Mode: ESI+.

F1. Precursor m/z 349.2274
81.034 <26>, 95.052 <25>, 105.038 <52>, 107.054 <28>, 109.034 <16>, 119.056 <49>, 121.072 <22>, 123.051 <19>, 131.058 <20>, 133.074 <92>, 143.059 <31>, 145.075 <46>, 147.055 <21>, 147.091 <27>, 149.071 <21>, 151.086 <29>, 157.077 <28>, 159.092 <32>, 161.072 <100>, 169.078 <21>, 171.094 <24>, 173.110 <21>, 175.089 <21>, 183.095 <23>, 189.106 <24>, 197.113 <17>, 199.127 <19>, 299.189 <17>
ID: Fragments with one fitting formula: 157.077 C10H9N2+, 151.086 C8H11N2O+, 149.071 C8H9N2O+, 147.055 C8H7N2O+. RT 4.5 min.

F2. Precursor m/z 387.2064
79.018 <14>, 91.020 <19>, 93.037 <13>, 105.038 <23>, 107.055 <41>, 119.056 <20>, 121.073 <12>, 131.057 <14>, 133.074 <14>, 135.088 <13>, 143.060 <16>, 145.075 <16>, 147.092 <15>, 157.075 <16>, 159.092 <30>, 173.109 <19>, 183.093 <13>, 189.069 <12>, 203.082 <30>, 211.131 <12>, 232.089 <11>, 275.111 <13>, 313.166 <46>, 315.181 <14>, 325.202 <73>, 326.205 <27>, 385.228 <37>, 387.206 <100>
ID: Fragments with one fitting formula: 143.060 C9H7N2+, 79.018 C5H3O+. RT 4.5 min.

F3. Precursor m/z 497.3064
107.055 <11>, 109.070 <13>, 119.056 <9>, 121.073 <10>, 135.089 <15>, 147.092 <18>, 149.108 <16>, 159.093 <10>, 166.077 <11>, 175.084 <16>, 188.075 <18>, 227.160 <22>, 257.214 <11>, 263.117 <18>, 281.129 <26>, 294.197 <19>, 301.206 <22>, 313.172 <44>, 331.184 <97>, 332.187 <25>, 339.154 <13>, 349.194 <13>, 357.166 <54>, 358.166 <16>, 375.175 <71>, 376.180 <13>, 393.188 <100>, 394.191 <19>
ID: No confident match or formula. RT 4.7 min.

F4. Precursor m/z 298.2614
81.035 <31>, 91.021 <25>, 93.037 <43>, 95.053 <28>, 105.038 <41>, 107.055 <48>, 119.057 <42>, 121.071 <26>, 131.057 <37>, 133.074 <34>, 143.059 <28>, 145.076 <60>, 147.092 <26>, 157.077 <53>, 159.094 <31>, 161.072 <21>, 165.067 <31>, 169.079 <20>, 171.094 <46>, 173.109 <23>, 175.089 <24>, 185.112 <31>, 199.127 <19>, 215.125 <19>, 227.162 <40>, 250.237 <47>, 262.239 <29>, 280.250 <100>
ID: Neutral losses: H2O to 280.250, 2 H2O to 262.239. RT 4.7 min.

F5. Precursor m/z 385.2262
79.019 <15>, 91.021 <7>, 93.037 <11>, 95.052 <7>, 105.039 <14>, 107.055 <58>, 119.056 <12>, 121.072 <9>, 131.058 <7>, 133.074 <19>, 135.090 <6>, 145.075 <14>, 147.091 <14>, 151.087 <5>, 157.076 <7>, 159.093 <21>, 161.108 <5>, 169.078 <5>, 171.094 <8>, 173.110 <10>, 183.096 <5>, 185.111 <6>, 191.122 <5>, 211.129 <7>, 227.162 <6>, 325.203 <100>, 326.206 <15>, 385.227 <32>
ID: Fragments with one fitting formula: 157.076 C10H9N2+. RT 4.8 min.

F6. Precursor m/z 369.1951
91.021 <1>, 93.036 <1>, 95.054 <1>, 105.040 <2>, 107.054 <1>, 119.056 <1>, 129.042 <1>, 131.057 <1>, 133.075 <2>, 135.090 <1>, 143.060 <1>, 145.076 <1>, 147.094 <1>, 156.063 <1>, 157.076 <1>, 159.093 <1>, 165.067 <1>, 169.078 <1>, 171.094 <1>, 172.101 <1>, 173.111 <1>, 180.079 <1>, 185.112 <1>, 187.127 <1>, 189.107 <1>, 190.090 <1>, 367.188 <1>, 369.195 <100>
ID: Fragments with one fitting formula: 157.076 C10H9N2+, 145.076 C9H9N2+. RT 5.0 min.

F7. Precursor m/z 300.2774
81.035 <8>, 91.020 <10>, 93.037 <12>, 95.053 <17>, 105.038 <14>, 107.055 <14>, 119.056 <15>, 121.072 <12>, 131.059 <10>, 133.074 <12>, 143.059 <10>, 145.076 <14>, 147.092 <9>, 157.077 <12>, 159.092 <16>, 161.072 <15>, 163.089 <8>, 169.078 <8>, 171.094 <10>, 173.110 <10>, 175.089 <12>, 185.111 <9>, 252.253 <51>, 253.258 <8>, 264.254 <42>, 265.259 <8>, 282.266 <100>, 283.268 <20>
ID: Neutral losses: H2O to 282.266. RT 5.0 min.

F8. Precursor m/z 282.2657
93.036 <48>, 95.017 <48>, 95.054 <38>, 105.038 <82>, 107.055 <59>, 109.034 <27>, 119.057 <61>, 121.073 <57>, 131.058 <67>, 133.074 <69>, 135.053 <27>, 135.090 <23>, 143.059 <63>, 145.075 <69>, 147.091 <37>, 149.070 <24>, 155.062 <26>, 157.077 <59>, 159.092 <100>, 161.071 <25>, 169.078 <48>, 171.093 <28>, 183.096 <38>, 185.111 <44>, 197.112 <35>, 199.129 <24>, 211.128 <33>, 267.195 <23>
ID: Unknown. RT 5.0 min.

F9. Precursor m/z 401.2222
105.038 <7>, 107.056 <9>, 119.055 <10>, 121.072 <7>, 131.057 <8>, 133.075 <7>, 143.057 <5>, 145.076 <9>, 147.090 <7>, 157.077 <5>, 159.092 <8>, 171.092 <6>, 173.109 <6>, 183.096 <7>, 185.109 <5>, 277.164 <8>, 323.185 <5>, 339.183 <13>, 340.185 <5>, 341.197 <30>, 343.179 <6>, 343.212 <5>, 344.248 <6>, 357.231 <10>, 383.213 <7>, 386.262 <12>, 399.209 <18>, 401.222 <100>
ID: Neutral losses: CO2 to 357.231. Fragments with one fitting formula: 171.092 C11H11N2+, 145.076 C9H9N2+. RT 5.0 min.

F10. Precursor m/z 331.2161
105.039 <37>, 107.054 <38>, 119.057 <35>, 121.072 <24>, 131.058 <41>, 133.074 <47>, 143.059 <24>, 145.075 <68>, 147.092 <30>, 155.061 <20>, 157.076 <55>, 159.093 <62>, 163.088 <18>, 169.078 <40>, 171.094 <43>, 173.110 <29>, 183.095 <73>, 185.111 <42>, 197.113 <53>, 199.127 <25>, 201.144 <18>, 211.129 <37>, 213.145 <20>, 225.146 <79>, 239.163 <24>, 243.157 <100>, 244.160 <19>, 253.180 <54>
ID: Fragments with one fitting formula: 157.076 C10H9N2+. RT 5.1 min.

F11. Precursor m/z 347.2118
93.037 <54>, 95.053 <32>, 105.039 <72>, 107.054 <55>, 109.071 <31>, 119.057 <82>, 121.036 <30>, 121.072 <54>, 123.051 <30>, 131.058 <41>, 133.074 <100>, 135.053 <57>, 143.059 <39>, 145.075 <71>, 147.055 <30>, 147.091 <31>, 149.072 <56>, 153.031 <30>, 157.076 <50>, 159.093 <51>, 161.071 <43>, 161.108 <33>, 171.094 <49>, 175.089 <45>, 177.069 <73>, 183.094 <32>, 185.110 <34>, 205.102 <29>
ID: Fragments with one fitting formula: 157.076 C10H9N2+, 147.055 C8H7N2O+. RT 5.2 min.

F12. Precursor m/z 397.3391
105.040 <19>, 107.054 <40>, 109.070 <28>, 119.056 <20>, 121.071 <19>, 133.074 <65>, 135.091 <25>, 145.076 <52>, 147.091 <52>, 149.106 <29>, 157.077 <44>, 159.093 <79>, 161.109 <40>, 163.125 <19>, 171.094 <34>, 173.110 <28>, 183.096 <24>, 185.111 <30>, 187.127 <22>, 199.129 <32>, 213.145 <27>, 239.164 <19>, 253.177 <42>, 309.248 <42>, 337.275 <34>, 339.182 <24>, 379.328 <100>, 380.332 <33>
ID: Neutral losses: H2O to 379.328. Fragments with one fitting formula: 145.076 C9H9N2+. RT 5.5 min.

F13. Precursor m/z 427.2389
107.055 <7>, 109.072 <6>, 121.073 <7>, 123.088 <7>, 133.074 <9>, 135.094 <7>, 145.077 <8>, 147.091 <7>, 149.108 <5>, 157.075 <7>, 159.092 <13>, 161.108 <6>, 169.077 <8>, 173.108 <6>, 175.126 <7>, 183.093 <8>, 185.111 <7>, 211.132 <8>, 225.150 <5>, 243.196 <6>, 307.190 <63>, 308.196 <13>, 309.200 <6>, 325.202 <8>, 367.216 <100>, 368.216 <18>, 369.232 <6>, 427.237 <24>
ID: Fragments with one fitting formula: 161.108 C10H13N2+, 149.108 C9H13N2+. RT 5.8 min.

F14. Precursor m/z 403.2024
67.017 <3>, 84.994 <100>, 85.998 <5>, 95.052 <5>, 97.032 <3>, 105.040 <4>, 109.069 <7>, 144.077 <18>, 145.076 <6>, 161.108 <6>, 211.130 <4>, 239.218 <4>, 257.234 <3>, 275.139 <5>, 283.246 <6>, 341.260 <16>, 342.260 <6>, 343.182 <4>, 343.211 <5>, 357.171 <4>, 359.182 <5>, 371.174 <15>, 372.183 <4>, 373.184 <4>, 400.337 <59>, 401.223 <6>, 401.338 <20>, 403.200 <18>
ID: Fragments with one fitting formula: 145.076 C9H9N2+, 144.077 C5H10N3O2+. RT 5.8 min.

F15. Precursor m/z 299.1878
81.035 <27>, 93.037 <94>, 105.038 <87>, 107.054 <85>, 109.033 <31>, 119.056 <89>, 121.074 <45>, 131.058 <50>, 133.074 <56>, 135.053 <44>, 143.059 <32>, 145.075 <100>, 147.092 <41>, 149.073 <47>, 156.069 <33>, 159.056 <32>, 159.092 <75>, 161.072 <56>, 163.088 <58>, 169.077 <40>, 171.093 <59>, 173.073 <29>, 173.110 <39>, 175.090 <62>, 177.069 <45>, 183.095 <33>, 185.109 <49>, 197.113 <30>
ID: Not annotated. RT 5.9 min.

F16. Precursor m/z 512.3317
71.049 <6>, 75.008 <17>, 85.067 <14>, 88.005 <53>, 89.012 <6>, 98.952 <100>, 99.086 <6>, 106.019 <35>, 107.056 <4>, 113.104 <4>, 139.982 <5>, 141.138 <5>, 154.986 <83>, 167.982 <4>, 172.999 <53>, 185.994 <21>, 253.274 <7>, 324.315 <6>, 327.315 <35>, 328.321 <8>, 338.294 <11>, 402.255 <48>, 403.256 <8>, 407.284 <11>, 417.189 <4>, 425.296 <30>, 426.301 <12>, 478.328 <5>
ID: Fragments with one fitting formula: 75.008 C2H3O3+, 71.049 C4H7O+. RT 6.1 min.

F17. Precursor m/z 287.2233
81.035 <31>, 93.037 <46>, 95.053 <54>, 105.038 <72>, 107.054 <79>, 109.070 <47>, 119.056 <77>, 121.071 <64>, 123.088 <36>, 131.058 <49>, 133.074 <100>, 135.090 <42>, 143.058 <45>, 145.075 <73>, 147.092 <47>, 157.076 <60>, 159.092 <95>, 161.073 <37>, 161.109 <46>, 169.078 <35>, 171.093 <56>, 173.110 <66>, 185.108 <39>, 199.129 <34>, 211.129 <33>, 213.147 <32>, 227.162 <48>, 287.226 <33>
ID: Fragments with one fitting formula: 157.076 C10H9N2+. RT 6.1 min.

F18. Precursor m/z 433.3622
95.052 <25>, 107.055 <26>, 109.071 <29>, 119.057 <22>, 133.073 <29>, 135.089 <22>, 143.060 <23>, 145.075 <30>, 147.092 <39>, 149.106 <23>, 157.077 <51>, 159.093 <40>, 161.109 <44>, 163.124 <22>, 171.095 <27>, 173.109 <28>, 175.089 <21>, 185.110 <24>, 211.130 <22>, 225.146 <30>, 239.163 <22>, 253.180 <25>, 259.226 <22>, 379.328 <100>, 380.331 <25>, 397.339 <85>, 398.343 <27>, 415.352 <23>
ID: Neutral losses: 2 H2O to 397.339. RT 6.2 min.

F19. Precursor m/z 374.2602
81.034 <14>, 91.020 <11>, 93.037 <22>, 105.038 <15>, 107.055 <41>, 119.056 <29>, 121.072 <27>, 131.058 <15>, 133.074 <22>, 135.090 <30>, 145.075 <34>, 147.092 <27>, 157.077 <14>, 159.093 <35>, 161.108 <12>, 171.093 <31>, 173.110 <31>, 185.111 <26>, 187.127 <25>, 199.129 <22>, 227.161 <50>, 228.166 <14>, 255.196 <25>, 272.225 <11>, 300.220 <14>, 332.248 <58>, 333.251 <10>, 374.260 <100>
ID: Fragments with one fitting formula: 161.108 C10H13N2+. RT 6.2 min.

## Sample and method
Organism: Lobophytum sp.
MS platform: maXis
Material: soft coral extract
Study: Soft Coral Lobophytum in Sabang Island 2020
